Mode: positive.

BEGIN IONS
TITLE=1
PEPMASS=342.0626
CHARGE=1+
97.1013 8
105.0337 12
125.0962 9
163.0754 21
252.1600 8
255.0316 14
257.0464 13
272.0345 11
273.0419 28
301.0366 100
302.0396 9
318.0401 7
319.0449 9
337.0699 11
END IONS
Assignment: Reads as iron adduct ion (FeC13H20NO6+). Eluted at 91 s.

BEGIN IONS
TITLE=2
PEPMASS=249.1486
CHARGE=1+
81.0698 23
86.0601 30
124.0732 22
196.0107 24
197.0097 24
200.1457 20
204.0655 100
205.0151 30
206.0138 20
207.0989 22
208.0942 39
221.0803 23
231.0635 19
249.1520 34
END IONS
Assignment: The ion is C15H21O3+. Much of the strong signal is not assigned to this ion. Eluted at 87 s.

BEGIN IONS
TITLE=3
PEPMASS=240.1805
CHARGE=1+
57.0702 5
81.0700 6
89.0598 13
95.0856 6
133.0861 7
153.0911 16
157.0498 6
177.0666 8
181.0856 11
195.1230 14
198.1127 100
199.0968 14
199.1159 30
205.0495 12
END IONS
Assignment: Ion formula probably C10H26NO5+. This scan alone may not settle the call. Much of the strong signal is not assigned to this ion. Eluted at 101 s.

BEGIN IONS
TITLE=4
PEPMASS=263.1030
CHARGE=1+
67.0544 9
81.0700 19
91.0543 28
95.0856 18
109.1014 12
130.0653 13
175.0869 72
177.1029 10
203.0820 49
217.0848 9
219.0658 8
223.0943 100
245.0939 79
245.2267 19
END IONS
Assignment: Ion C13H15N2O4+, likely [M+H]+ of C13H14N2O4; structure open. Eluted at 83 s.

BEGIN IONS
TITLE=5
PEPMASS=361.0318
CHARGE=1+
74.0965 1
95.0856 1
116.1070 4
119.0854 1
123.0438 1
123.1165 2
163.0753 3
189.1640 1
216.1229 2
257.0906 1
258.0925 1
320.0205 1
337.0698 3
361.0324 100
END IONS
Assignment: Low-mass fragments fit 123.1165 C9H15+, 123.0438 C7H7O2+, 119.0854 C9H11+, 116.1070 C6H14NO+, 95.0856 C7H11+, 74.0965 C4H12N+. Eluted at 85 s.

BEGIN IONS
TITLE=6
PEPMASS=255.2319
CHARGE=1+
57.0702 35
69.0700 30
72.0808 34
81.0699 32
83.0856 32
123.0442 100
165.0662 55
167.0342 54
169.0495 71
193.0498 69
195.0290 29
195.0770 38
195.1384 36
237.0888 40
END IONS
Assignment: The ion is C16H31O2+. Eluted at 87 s.

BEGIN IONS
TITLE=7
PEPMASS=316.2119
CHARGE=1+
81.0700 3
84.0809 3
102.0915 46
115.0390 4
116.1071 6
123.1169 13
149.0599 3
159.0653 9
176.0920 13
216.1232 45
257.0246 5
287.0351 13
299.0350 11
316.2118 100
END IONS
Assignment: Tentatively COC(=O)CCC(=O)OCCN1C(C)(C)CC(O)CC1(C)C (C16H29NO5, [M+H]+). Eluted at 89 s.
Ranked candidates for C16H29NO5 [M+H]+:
0.58 COC(=O)CCC(=O)OCCN1C(C)(C)CC(O)CC1(C)C
0.07 C=C(CC(=O)OC)OOCCN1C(C)(C)CC(O)CC1(C)C
0.05 COC(=O)CCC(=O)OCCN1C(C)(C)CCC(O)C1(C)C
0.30 not listed
Annotated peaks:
81.0700: C6H9+
84.0809: C5H10N+
102.0915: C5H12NO+
115.0390: C5H7O3+
116.1071: C6H14NO+
123.1169: C9H15+
149.0599: C9H9O2+
159.0653: C7H11O4+
176.0920: C7H14NO4+
216.1232: C10H18NO4+
316.2118: precursor

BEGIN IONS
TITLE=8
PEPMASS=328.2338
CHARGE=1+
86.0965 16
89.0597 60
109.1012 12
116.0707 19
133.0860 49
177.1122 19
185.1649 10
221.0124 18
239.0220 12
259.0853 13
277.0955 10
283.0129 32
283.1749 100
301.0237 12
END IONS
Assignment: Ion formula probably C14H34NO7+. This scan alone may not settle the call. Eluted at 97 s.
Ranked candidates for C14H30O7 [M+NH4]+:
0.15 CCOCCOCCOCCOCCOCCOCCO
0.04 CCC(O)COCCOCCOCCOCCOCCO
0.81 not listed
Annotated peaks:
89.0597: C4H9O2+
109.1012: C8H13+
133.0860: C6H13O3+
177.1122: C8H17O4+
283.1749: C12H27O7+

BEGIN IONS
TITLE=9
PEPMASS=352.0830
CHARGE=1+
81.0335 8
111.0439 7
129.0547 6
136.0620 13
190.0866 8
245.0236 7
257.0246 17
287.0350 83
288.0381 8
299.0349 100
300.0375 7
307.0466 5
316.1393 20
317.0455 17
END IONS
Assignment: Tentatively CC(=O)Nc1ccc(C(O)C(CO)NC(=O)C(Cl)Cl)cc1 (C13H16Cl2N2O4, [M+NH4]+). Class: Benzene and substituted derivatives. Eluted at 89 s.
Ranked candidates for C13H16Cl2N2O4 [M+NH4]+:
0.64 CC(=O)Nc1ccc(C(O)C(CO)NC(=O)C(Cl)Cl)cc1
0.03 CC(=O)Nc1cccc(C(O)C(CO)NC(=O)C(Cl)Cl)c1 (in silico)
0.33 not listed
Annotated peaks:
81.0335: C5H5O+
111.0439: C6H7O2+
129.0547: C6H9O3+
190.0866: C11H12NO2+
245.0236: C10H11Cl2N2O+
257.0246: C11H11Cl2N2O+
287.0350: C12H13Cl2N2O2+
299.0349: C13H13Cl2N2O2+
317.0455: C13H15Cl2N2O3+

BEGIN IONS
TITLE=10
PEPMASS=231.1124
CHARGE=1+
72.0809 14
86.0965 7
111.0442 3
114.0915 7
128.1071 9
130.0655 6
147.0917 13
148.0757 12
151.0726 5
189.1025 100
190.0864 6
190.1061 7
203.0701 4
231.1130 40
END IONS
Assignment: Ion C13H15N2O2+, likely [M+H]+ of C13H14N2O2; structure open. Eluted at 84 s.
Annotated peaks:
72.0809: C4H10N+
130.0655: C9H8N+
147.0917: C9H11N2+
148.0757: C9H10NO+
189.1025: C11H13N2O+
190.0864: C11H12NO2+
231.1130: precursor

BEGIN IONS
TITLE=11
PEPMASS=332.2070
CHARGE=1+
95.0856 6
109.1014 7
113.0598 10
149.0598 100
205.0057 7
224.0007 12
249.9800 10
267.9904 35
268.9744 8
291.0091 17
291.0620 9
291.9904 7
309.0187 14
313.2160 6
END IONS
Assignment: Ion C16H30NO6+, likely [M+NH4]+ of C16H26O6; structure open. This scan alone may not settle the call. Eluted at 81 s.
Annotated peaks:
95.0856: C7H11+
109.1014: C8H13+
113.0598: C6H9O2+
149.0598: C9H9O2+

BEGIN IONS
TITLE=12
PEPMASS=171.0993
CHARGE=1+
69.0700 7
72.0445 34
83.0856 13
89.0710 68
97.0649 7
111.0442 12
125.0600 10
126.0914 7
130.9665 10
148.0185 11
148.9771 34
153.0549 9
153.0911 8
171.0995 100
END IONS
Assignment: Low-mass fragments fit 126.0914 C7H12NO+, 125.0600 C7H9O2+, 111.0442 C6H7O2+, 97.0649 C6H9O+. Eluted at 88 s.

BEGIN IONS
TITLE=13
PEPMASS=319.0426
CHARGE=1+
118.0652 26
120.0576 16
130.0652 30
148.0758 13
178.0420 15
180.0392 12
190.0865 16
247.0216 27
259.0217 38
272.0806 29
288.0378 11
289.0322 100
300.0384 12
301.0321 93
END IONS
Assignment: Reads as metal adduct ion. Eluted at 97 s.

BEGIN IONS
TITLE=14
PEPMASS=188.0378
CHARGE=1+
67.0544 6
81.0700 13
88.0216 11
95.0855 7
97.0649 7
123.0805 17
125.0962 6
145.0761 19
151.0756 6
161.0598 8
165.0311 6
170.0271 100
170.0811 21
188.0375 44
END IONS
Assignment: Losses from the precursor: H2O to 170.0271. Candidate ion formulas, none certain: C7H10NO3S+ (score 0.67, explains 41%). Top candidate: [M+H]+ of C7H9NO3S. Under C7H10NO3S+: fragment formulas: 170.0271 C7H8NO2S+, 97.0649 C6H9O+, 88.0216 C3H6NS+, 81.0700 C6H9+, 67.0544 C5H7+. Eluted at 97 s.

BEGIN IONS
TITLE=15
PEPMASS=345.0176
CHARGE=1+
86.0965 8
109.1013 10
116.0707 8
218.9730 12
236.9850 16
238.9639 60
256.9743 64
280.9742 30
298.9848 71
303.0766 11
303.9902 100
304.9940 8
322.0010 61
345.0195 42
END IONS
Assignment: Reads as inorganic or metal-containing ion. Eluted at 94 s.

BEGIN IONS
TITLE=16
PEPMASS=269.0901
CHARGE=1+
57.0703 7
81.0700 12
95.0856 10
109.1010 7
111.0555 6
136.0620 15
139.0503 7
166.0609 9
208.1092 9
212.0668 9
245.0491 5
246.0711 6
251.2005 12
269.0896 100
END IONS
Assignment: Ion formula probably C13H14N2NaO3+. Another ion of the same compound would help confirm this. Eluted at 89 s.

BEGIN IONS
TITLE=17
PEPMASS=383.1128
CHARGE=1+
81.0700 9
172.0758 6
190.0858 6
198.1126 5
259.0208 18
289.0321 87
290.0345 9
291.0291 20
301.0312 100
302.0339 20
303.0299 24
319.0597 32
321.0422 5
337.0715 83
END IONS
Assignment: Losses from the precursor: C2H6O to 337.0715. Low-mass fragments fit 81.0700 C6H9+. Eluted at 95 s.

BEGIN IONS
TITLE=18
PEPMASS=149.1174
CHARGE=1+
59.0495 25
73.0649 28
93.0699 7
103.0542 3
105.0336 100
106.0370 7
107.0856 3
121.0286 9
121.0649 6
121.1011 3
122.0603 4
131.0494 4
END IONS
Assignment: Ion C7H17O3+, likely [M+H]+ of C7H16O3; structure open. Eluted at 91 s.

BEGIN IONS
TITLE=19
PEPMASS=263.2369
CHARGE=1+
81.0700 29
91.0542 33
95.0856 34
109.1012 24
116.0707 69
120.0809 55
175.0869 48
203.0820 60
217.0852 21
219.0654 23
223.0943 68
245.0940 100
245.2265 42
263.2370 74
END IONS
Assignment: Losses from the precursor: H2O to 245.2265. Low-mass fragments fit 109.1012 C8H13+, 95.0856 C7H11+, 91.0542 C7H7+, 81.0700 C6H9+. Possible markers: 91.0542 (benzyl or tropylium). Eluted at 102 s.

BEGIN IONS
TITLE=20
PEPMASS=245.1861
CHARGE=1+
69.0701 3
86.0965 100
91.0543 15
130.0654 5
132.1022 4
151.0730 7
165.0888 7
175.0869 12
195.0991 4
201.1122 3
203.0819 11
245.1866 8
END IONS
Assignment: Tentatively H-Leu-Ile-OH, CCC(C)C(NC(=O)C(N)CC(C)C)C(=O)O or a related isomer (C12H24N2O3, [M+H]+). Class: Carboxylic acids and derivatives. Eluted at 94 s.
Ranked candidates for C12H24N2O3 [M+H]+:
0.09 Isoleucylisoleucine, CCC(C)C(N)C(=O)NC(C(=O)O)C(C)CC
0.08 H-Leu-Ile-OH, CCC(C)C(NC(=O)C(N)CC(C)C)C(=O)O
0.07 Leucylleucine, CC(C)CC(N)C(=O)NC(CC(C)C)C(=O)O
0.05 H-Ile-Leu-OH, CCC(C)C(N)C(=O)NC(CC(C)C)C(=O)O
0.71 not listed
Annotated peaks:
86.0965: C5H12N+
91.0543: C7H7+
130.0654: C9H8N+
245.1866: precursor

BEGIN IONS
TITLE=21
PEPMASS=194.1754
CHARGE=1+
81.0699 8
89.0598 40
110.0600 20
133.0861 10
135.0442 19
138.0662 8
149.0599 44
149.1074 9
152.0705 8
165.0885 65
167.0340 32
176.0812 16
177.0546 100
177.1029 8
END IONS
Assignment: No confident match or formula. Eluted at 98 s.

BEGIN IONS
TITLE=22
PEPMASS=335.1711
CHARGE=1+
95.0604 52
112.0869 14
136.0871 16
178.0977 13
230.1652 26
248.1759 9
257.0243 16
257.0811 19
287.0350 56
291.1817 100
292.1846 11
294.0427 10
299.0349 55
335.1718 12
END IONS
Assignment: Losses from the precursor: CO2 to 291.1817. Low-mass fragments fit 136.0871 C7H10N3+, 112.0869 C5H10N3+, 95.0604 C5H7N2+. Eluted at 91 s.

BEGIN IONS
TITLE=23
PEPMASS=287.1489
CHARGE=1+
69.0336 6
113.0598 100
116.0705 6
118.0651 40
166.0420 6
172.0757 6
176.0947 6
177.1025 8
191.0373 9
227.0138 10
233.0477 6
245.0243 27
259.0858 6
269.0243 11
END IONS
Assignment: Tentatively C=C(C)C(=O)OCCOCCOCCOC(=O)C(=C)C (C14H22O6, [M+H]+). Eluted at 102 s.
Ranked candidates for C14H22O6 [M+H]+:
0.62 C=C(C)C(=O)OCCOCCOCCOC(=O)C(=C)C
0.38 not listed
Annotated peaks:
69.0336: C4H5O+
113.0598: C6H9O2+

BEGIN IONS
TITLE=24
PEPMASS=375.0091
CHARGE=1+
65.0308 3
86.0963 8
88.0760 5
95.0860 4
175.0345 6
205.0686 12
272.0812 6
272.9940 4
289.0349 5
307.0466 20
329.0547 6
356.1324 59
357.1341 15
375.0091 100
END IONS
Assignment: Low-mass fragments fit 95.0860 C7H11+, 88.0760 C4H10NO+, 86.0963 C5H12N+. Eluted at 92 s.

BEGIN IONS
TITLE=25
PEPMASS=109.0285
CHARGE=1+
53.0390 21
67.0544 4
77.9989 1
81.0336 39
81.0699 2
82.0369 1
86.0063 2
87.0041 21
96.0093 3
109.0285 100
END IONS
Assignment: Tentatively 5-Hydroxymethyl-2-furancarboxaldehyde, O=Cc1ccc(CO)o1 (C6H6O3, [M+H-H2O]+). Eluted at 88 s.
Ranked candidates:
0.55 5-Hydroxymethyl-2-furancarboxaldehyde, O=Cc1ccc(CO)o1 as [M+H-H2O]+
0.04 1,4-benzoquinone, O=C1C=CC(=O)C=C1 as [M+H]+
0.41 not listed
Annotated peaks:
53.0390: C4H5+
81.0336: C5H5O+
109.0285: precursor

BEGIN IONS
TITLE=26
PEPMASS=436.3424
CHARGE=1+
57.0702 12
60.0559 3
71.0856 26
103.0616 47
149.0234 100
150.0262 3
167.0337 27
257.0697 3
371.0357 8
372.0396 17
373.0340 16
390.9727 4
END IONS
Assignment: Ion formula probably C26H46NO4+. This scan alone may not settle the call. Eluted at 96 s.
Ranked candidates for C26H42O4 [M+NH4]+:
0.16 Diisononyl phthalate, CC(C)CCCCCCOC(=O)c1ccccc1C(=O)OCCCCCCC(C)C
0.84 not listed
Annotated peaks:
57.0702: C4H9+
71.0856: C5H11+
149.0234: C8H5O3+
167.0337: C8H7O4+

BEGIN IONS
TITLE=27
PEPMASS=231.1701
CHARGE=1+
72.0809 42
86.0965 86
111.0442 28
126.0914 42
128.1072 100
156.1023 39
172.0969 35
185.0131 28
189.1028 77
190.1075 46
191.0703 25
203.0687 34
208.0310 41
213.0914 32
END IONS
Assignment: Ion C11H23N2O3+, likely [M+H]+ of C11H22N2O3; structure open. This scan alone may not settle the call. Eluted at 95 s.
Annotated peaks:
72.0809: C4H10N+
86.0965: C5H12N+
111.0442: C6H7O2+
126.0914: C7H12NO+
128.1072: C7H14NO+
156.1023: C8H14NO2+
172.0969: C8H14NO3+

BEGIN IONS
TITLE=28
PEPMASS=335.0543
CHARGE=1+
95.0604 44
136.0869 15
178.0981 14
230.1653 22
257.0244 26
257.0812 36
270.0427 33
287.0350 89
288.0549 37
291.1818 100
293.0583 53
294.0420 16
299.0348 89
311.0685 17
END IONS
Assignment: Ion C13H17Cl2N2O4+, likely [M+H]+ of C13H16Cl2N2O4; structure open. Eluted at 94 s.
Ranked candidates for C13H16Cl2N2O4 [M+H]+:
0.50 CC(=O)Nc1ccc(C(O)C(CO)NC(=O)C(Cl)Cl)cc1
0.50 not listed
Annotated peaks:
95.0604: C5H7N2+
178.0981: C11H14O2+•
257.0244: C11H11Cl2N2O+
257.0812: C12H16ClNO3+•
287.0350: C12H13Cl2N2O2+
293.0583: C12H17Cl2NO3+•
294.0420: C12H16Cl2O4+•
299.0348: C13H13Cl2N2O2+

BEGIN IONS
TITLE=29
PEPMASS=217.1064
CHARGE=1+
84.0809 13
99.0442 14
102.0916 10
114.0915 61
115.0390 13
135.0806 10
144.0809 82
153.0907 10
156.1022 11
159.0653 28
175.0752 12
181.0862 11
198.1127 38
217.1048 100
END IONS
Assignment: Losses from the precursor: 2 H2O to 181.0862, CH2O2 + H2O to 153.0907. Low-mass fragments fit 159.0653 C7H11O4+, 156.1022 C8H14NO2+, 115.0390 C5H7O3+, 114.0915 C6H12NO+, 99.0442 C5H7O2+, 84.0809 C5H10N+. Possible markers: 84.0809 (lysine or pipecolate immonium). Eluted at 84 s.

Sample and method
Species: Alternaria
Instrument: Q Exactive
Method: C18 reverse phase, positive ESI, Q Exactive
Time: 3 weeks
Extract: ethyl acetate
Material: fungal culture extract
Title: Chemical and Genetic Fungal Diversity
